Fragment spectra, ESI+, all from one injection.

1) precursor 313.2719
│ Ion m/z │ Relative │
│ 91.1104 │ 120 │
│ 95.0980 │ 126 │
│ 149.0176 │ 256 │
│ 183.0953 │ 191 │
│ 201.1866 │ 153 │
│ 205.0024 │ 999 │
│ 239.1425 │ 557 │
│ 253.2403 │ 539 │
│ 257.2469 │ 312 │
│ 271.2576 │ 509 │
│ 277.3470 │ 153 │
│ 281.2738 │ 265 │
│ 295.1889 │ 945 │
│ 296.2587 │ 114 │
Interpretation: Ion formula probably C19H37O3+. Some main peaks are unassigned, so the spectrum may be mixed. Retention time: 564 s.

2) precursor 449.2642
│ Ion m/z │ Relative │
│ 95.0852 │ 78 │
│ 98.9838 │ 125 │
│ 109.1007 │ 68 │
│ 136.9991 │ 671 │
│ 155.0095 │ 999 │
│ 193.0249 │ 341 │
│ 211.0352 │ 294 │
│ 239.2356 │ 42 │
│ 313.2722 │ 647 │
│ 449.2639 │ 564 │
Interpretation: Small ions: 109.1007 C8H13+, 95.0852 C7H11+. Candidate ion formulas, none certain: C22H42O7P+ (92% of fragment height). Retention time: 568 s.

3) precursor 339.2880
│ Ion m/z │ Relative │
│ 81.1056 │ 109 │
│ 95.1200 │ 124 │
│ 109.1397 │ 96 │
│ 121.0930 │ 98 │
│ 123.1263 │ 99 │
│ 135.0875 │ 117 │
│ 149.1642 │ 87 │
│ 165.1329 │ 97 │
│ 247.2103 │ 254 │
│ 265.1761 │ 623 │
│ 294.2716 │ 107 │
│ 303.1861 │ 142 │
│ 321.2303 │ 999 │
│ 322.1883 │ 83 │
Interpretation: The ion is C21H39O3+. A better scan would help confirm this. Some main peaks are unassigned, so the spectrum may be mixed. Retention time: 571 s.

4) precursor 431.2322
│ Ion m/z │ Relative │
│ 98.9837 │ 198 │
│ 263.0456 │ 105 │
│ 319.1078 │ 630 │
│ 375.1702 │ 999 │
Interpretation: Mass differences fit C4H8 to 375.1702. Candidate ion formulas, none certain: C25H36O4P+ (83% of fragment height). Retention time: 574 s.

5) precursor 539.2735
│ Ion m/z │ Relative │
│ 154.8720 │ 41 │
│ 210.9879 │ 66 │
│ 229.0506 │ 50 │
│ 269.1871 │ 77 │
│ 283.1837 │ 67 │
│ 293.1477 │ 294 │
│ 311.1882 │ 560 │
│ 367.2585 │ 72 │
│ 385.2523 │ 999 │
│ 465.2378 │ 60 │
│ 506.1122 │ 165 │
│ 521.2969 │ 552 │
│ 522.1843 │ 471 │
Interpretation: Ion formula probably C28H44O8P+. Another ion of the same compound would help confirm this. Retention time: 607 s.

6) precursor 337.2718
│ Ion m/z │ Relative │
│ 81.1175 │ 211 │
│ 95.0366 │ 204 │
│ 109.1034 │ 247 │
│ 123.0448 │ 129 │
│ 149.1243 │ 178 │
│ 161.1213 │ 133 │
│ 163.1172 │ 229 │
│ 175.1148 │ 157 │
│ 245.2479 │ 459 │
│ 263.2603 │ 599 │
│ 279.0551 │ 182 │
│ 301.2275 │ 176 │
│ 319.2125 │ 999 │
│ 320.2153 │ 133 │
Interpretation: The ion is C21H37O3+. A better scan would help confirm this. Some main peaks are unassigned, so the spectrum may be mixed. Retention time: 611 s.

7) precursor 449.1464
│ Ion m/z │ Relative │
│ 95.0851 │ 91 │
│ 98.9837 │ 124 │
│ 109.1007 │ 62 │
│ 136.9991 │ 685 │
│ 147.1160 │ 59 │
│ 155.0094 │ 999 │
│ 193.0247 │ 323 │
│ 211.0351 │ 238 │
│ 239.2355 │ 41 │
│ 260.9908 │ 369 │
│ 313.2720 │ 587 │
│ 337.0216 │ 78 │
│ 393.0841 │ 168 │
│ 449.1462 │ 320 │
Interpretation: Mass differences fit C4H8 to 393.0841. Small ions: 147.1160 C11H15+, 109.1007 C8H13+, 95.0851 C7H11+. Retention time: 636 s.

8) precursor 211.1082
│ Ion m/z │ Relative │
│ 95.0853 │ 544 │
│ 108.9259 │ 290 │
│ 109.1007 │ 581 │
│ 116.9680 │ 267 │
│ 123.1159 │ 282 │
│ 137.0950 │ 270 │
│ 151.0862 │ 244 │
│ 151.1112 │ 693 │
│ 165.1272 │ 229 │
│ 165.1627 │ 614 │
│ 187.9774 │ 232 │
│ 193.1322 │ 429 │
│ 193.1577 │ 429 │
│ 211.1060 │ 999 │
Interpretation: Small ions: 151.0862 C8H11N2O+, 123.1159 C9H15+, 109.1007 C8H13+, 95.0853 C7H11+. Retention time: 652 s.

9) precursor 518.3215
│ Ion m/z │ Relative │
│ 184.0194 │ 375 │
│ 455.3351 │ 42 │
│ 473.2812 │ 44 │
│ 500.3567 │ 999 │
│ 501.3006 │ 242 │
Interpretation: Ion formula probably C26H49NO7P+. A better scan would help confirm this. Some main peaks are unassigned, so the spectrum may be mixed. Retention time: 663 s.

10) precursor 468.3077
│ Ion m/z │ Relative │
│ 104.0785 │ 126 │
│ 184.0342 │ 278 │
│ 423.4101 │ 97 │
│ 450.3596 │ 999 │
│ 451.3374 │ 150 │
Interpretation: The ion is C22H47NO7P+. A better scan would help confirm this. Some main peaks are unassigned, so the spectrum may be mixed. Retention time: 700 s.

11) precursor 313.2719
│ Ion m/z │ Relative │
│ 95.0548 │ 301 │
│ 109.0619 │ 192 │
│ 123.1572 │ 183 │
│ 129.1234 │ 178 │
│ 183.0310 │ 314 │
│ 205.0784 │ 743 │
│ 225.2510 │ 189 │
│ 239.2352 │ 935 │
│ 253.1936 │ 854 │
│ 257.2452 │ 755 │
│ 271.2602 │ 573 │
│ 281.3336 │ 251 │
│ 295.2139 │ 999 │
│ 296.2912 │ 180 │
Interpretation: Ion formula probably C19H37O3+. Some main peaks are unassigned, so the spectrum may be mixed. Retention time: 757 s.

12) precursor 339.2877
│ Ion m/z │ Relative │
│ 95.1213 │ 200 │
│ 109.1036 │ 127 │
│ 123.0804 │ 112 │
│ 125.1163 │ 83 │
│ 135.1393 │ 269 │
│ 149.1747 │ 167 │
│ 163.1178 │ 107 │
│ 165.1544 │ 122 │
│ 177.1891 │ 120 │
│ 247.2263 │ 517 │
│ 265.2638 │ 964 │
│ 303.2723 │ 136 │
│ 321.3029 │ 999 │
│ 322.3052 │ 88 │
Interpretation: The ion is C21H39O3+. A better scan would help confirm this. Some main peaks are unassigned, so the spectrum may be mixed. Retention time: 766 s.

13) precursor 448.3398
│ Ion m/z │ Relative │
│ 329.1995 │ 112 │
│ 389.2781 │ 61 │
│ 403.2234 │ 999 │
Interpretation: Ion formula probably C27H46NO4+. Some main peaks are unassigned, so the spectrum may be mixed. Retention time: 805 s.

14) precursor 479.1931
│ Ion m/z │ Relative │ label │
│ 117.0094 │ 884 │  │
│ 118.0127 │ 178 │  │
│ 127.0147 │ 837 │ C2H8O4P+ │
│ 147.0196 │ 568 │ C5H8O3P+ │
│ 148.0230 │ 177 │  │
│ 165.0301 │ 163 │ C5H10O4P+ │
│ 179.0455 │ 349 │ C6H12O4P+ │
│ 180.0489 │ 129 │  │
│ 209.0559 │ 215 │ C7H14O5P+ │
│ 243.0166 │ 332 │ C6H13O6P2+ │
│ 273.0271 │ 999 │ C7H15O7P2+ │
│ 274.0305 │ 562 │  │
│ 324.1782 │ 156 │  │
│ 354.1886 │ 278 │  │
Interpretation: Ion C21H37O8P2+, likely [M+H]+ of C21H36O8P2; structure open. A better scan would help confirm this. Retention time: 810 s.
Possible structures for C21H36O8P2 [M+H]+ (probability): COP(=O)(OC)OCC1(CO)COP(Oc2ccc(C(C)(C)C)cc2C(C)(C)C)OC1 (in silico): 0.10 | something else: 0.90

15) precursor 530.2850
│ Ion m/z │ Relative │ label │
│ 103.0385 │ 928 │ C4H7O3+ │
│ 119.0848 │ 165 │ C9H11+ │
│ 133.0851 │ 277 │ C6H13O3+ │
│ 133.1004 │ 108 │ C10H13+ │
│ 157.0487 │ 156 │ C7H9O4+ │
│ 165.0902 │ 149 │ C10H13O2+ │
│ 203.1780 │ 259 │ C15H23+ │
│ 209.1164 │ 83 │ C12H17O3+ │
│ 269.2250 │ 162 │ C20H29+ │
│ 291.2301 │ 144 │ C19H31O2+ │
│ 330.2762 │ 98 │ C22H36NO+ │
│ 359.2046 │ 302 │  │
│ 389.2649 │ 999 │  │
│ 485.3435 │ 168 │  │
Interpretation: The ion is C26H45NO8P+. Likely class: Glycerophospholipids. Retention time: 844 s.

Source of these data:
Sample origin: Mus musculus
Acquired on: LTQ Orbitrap Velos Pro
Method: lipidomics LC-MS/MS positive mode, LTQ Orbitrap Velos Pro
Time: 7 days
Material: lung
Dataset: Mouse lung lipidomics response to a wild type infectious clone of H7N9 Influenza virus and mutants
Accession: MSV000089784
